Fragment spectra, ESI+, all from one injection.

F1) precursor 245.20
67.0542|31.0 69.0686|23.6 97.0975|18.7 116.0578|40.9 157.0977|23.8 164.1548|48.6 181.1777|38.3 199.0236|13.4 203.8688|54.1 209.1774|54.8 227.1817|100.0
Likely inorganic or metal-containing ion. A better scan would help confirm this. Observed at 805 s.

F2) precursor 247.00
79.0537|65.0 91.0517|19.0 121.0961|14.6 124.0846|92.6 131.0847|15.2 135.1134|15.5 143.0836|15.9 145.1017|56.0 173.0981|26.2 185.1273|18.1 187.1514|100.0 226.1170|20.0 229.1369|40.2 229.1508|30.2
Likely inorganic or metal-containing ion. A better scan would help confirm this. Observed at 805 s.

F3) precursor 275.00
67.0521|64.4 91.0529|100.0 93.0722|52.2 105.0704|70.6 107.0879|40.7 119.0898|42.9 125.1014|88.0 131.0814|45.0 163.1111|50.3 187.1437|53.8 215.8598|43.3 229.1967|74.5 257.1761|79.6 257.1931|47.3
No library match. Formula: undetermined. Observed at 805 s.

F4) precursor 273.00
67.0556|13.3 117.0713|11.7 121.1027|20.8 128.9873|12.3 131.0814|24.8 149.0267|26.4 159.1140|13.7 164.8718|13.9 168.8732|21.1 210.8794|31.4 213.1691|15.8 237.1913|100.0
Likely inorganic or metal-containing ion. A better scan would help confirm this. Observed at 805 s.

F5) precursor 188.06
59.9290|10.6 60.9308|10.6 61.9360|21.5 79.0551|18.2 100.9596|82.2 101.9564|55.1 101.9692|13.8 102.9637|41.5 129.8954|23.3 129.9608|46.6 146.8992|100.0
Likely inorganic or metal-containing ion. Observed at 806 s.

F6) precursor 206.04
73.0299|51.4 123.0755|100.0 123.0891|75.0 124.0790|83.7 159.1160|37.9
Likely inorganic or metal-containing ion. A better scan would help confirm this. Observed at 806 s.

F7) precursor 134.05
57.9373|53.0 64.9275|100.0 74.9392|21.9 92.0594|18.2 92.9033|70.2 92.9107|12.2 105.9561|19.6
Likely inorganic or metal-containing ion. Observed at 806 s.

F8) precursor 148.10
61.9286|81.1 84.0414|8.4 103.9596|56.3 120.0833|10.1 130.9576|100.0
Likely inorganic or metal-containing ion. A better scan would help confirm this. Observed at 806 s.

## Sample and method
Source: Mus musculus
Mass spectrometer: ABI Sciex 5600 TripleTOF
Preparation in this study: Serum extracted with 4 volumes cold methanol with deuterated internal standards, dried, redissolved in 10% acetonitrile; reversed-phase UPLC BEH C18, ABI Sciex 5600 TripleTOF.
Sample metadata: material: serum; treatment: none (chow diet); genotype: Ahr heterozygous (Ahr+/-); chromatography: Reversed phase; ACQUITY UPLC BEH C18 (100 x 2.1mm,1.7um)
Project: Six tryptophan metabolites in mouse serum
